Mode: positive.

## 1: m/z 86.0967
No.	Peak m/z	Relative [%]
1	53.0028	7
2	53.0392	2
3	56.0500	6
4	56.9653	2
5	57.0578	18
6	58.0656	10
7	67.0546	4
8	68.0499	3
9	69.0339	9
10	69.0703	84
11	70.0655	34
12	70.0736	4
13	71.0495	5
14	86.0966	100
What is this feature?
Ion C5H12N+, likely [M+H]+ of C5H11N; structure open. RT = 106 s.
Structure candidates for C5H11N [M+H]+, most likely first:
- 33% Piperidine, C1CCNCC1
- 9% pentan-2-imine, CCCC(C)=N
- 58% not listed
Fragment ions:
- 56.0500: C3H6N+ (C2H6 lost)
- 58.0656: C3H8N+ (C2H4 lost)
- 69.0703: C5H9+ (NH3 lost)
- 70.0655: C4H8N+ (CH4 lost)
- 86.0966: C5H12N+ (precursor)

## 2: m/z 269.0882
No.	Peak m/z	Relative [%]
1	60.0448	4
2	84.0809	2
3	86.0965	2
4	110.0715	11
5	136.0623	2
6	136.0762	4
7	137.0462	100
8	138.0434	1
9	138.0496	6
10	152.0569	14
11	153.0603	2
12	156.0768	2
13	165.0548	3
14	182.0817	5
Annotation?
[M+H]+ of C10H12N4O5; best candidate, uncertain: Inosine, O=c1nc[nH]c2c1ncn2C1OC(CO)C(O)C1O. Class: Purine nucleosides. RT = 25 s.
Structure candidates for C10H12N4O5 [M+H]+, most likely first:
- 70% Inosine, O=c1nc[nH]c2c1ncn2C1OC(CO)C(O)C1O
- 4% Allopurinol riboside, OCC1OC(n2ncc3c(O)ncnc32)C(O)C1O
- 26% not listed
Fragment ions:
- 110.0715: C5H8N3+ (C5H5NO5 lost)
- 137.0462: C5H5N4O+ (C5H8O4 lost)
- 182.0817: C9H12NO3+ (CHN3O2 lost)

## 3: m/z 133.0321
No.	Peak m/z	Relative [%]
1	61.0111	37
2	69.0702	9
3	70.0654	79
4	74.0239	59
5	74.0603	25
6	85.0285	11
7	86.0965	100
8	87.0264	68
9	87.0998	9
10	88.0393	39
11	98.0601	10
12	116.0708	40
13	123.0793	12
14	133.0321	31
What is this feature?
Precursor loses CH2O2 to 87.0264, CH4S to 85.0285. Fragments with one fitting formula: 85.0285 C4H5O2+, 69.0702 C5H9+. RT = 19 s

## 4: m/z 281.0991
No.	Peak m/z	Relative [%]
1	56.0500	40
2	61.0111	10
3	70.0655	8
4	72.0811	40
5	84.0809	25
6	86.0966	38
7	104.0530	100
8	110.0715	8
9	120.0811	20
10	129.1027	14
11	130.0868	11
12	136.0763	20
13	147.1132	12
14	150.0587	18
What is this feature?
[M+H]+ of C10H20N2O3S2; probably H-met-met-oh, CSCCC(N)C(=O)NC(CCSC)C(=O)O or a near isomer. Class: Carboxylic acids and derivatives. RT = 50 s.
Structure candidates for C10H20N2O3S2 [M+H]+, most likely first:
- 74% H-met-met-oh, CSCCC(N)C(=O)NC(CCSC)C(=O)O
- 26% not listed
Fragment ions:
- 56.0500: C3H6N+
- 61.0111: C2H5S+
- 70.0655: C4H8N+
- 72.0811: C4H10N+
- 84.0809: C5H10N+ (C5H11NO3S2 lost)
- 86.0966: C5H12N+ (C5H9NO3S2 lost)
- 104.0530: C4H10NS+ (C6H11NO3S lost)
- 120.0811: C8H10N+ (C2H11NO3S2 lost)
- 129.1027: C6H13N2O+ (C4H8O2S2 lost)
- 130.0868: C6H12NO2+ (C4H9NOS2 lost)
- 136.0763: C8H10NO+ (C2H11NO2S2 lost)
- 147.1132: C6H15N2O2+ (C4H6OS2 lost)
- 150.0587: C5H12NO2S+ (C5H9NOS lost)

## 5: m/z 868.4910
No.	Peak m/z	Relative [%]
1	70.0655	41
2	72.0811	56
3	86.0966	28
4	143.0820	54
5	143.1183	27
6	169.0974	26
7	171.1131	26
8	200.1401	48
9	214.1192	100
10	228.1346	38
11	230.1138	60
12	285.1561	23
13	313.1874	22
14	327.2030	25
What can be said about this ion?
Fragments with one fitting formula: 171.1131 C8H15N2O2+, 169.0974 C8H13N2O2+, 143.1183 C7H15N2O+, 143.0820 C6H11N2O2+, 86.0966 C5H12N+, 72.0811 C4H10N+, 70.0655 C4H8N+. Often a marker: 86.0966 (leucine or isoleucine immonium), 70.0655 (proline immonium); isomers are possible. RT = 134 s

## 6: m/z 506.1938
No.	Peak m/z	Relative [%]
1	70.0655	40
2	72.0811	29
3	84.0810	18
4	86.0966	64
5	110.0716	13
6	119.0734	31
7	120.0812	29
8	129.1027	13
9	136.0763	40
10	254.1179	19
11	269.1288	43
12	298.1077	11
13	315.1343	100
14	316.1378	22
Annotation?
Ion C27H28N3O7+, likely [M+H]+ of C27H27N3O7; structure open. RT = 121 s.
Fragment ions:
- 70.0655: C4H8N+
- 72.0811: C4H10N+
- 84.0810: C5H10N+
- 86.0966: C5H12N+
- 110.0716: C5H8N3+
- 119.0734: C8H9N+•
- 120.0812: C8H10N+
- 129.1027: C6H13N2O+
- 136.0763: C8H10NO+
- 254.1179: C16H16NO2+
- 269.1288: C16H17N2O2+
- 298.1077: C17H16NO4+
- 315.1343: C17H19N2O4+ (C10H9NO3 lost)

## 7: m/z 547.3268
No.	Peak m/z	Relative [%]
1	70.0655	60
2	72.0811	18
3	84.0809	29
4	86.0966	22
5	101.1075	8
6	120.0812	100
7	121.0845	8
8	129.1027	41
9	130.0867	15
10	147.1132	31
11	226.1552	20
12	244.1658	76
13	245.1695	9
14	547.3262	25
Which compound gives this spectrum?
Fragments with one fitting formula: 147.1132 C6H15N2O2+, 130.0867 C6H12NO2+, 129.1027 C6H13N2O+, 120.0812 C8H10N+, 101.1075 C5H13N2+, 86.0966 C5H12N+, 84.0809 C5H10N+, 72.0811 C4H10N+, 70.0655 C4H8N+. Often a marker: 120.0812 (phenylalanine immonium), 86.0966 (leucine or isoleucine immonium), 84.0809 (lysine or pipecolate immonium); isomers are possible. RT = 109 s

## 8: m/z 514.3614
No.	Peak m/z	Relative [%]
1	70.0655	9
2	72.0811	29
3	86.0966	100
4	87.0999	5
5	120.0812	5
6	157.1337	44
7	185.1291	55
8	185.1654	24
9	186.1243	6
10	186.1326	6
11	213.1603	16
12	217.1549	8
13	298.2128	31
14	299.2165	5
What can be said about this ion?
Ion C25H48N5O6+, likely [M+H]+ of C25H47N5O6; structure open. RT = 164 s.
Fragment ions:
- 70.0655: C4H8N+
- 72.0811: C4H10N+
- 86.0966: C5H12N+
- 120.0812: C8H10N+
- 157.1337: C8H17N2O+
- 185.1291: C9H17N2O2+
- 185.1654: C10H21N2O+
- 186.1243: C8H16N3O2+
- 213.1603: C11H21N2O2+
- 217.1549: C10H21N2O3+
- 298.2128: C15H28N3O3+

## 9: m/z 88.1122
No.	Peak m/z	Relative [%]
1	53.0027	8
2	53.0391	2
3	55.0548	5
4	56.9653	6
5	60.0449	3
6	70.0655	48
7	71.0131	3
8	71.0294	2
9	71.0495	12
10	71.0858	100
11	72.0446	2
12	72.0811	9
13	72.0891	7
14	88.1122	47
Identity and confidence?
Precursor loses NH3 to 71.0858. Fragments with one fitting formula: 72.0811 C4H10N+, 71.0858 C5H11+. RT = 31 s

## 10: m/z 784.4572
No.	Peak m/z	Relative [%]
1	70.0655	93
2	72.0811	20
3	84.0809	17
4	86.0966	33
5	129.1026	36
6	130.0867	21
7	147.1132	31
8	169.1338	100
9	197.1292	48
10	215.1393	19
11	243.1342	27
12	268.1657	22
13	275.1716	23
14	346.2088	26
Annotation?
Fragments with one fitting formula: 169.1338 C9H17N2O+, 147.1132 C6H15N2O2+, 130.0867 C6H12NO2+, 129.1026 C6H13N2O+, 86.0966 C5H12N+, 84.0809 C5H10N+, 72.0811 C4H10N+, 70.0655 C4H8N+. Often a marker: 86.0966 (leucine or isoleucine immonium), 84.0809 (lysine or pipecolate immonium), 70.0655 (proline immonium); isomers are possible. RT = 85 s

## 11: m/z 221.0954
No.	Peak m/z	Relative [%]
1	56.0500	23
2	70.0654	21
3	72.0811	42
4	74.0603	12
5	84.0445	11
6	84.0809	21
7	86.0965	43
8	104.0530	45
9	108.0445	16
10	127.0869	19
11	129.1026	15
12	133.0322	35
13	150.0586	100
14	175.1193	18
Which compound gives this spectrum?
[M+H]+ of C8H16N2O3S; a weak lead is Alanyl-methionine, CSCCC(NC(=O)C(C)N)C(=O)O or something close to it. Class: Carboxylic acids and derivatives. RT = 26 s.
Structure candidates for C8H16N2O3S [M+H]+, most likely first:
- 52% Alanyl-methionine, CSCCC(NC(=O)C(C)N)C(=O)O
- 48% not listed
Fragment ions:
- 56.0500: C3H6N+ (C5H11NO3S lost)
- 70.0654: C4H8N+ (C4H9NO3S lost)
- 72.0811: C4H10N+ (C4H7NO3S lost)
- 74.0603: C3H8NO+ (C5H9NO2S lost)
- 84.0445: C4H6NO+ (C4H11NO2S lost)
- 84.0809: C5H10N+ (C3H7NO3S lost)
- 86.0965: C5H12N+ (C3H5NO3S lost)
- 104.0530: C4H10NS+ (C4H7NO3 lost)
- 108.0445: C6H6NO+ (C2H11NO2S lost)
- 127.0869: C6H11N2O+ (C2H6O2S lost)
- 129.1026: C6H13N2O+ (C2H4O2S lost)
- 133.0322: C5H9O2S+ (C3H8N2O lost)
- 150.0586: C5H12NO2S+ (C3H5NO lost)

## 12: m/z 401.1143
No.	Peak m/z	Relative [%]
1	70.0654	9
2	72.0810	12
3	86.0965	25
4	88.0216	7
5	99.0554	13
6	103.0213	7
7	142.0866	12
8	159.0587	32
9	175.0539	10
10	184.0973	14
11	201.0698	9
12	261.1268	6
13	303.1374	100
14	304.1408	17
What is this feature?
[M+H]+ of C13H25N2O8PS; best candidate, uncertain: S-acetylphosphopantotheine, CC(=O)SCCNC(=O)CCNC(=O)C(O)C(C)(C)COP(=O)(O)O. RT = 80 s.
Structure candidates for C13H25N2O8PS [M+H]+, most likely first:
- 67% S-acetylphosphopantotheine, CC(=O)SCCNC(=O)CCNC(=O)C(O)C(C)(C)COP(=O)(O)O
- 33% not listed
Fragment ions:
- 70.0654: C4H8N+
- 72.0810: C4H10N+
- 86.0965: C5H12N+
- 88.0216: C3H6NS+
- 99.0554: C4H7N2O+
- 103.0213: C4H7OS+
- 142.0866: C7H12NO2+
- 159.0587: C6H11N2OS+
- 175.0539: C6H11N2O2S+
- 184.0973: C9H14NO3+
- 201.0698: C8H13N2O2S+
- 261.1268: C11H21N2O3S+ (C2H5O5P lost)
- 303.1374: C13H23N2O4S+ (H3PO4 lost)

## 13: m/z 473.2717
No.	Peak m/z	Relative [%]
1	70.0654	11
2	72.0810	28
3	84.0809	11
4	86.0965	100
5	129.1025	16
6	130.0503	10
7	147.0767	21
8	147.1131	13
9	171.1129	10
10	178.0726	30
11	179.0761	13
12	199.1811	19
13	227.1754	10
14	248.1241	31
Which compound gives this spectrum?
Tentative composition C20H37N6O7+. RT = 78 s.
Fragment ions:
- 70.0654: C4H8N+
- 72.0810: C4H10N+
- 84.0809: C5H10N+
- 86.0965: C5H12N+
- 129.1025: C6H13N2O+
- 130.0503: C5H8NO3+
- 147.0767: C5H11N2O3+
- 147.1131: C6H15N2O2+
- 171.1129: C8H15N2O2+
- 178.0726: C7H8N5O+
- 199.1811: C11H23N2O+
- 227.1754: C12H23N2O2+
- 248.1241: C9H18N3O5+

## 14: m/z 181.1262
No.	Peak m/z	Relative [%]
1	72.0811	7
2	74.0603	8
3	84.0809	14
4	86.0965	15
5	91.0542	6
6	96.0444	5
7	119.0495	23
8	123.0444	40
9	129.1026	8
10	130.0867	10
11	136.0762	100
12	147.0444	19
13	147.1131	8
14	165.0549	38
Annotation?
No confident match or formula. RT = 20 s

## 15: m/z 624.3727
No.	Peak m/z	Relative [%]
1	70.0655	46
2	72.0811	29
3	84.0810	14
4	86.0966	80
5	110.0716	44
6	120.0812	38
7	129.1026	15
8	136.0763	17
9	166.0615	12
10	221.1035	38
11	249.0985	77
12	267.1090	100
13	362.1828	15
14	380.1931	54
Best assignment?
Ion C29H50N7O8+, likely [M+H]+ of C29H49N7O8; structure open. RT = 143 s.
Fragment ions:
- 70.0655: C4H8N+
- 72.0811: C4H10N+
- 84.0810: C5H10N+
- 86.0966: C5H12N+
- 110.0716: C5H8N3+
- 120.0812: C8H10N+
- 129.1026: C6H13N2O+
- 136.0763: C8H10NO+
- 166.0615: C7H8N3O2+
- 221.1035: C10H13N4O2+
- 249.0985: C11H13N4O3+
- 267.1090: C11H15N4O4+
- 380.1931: C17H26N5O5+

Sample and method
Organism: Mus musculus
Instrument: Q-Exactive
Sample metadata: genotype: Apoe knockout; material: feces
Data set: ApoEKO IHC mousegut
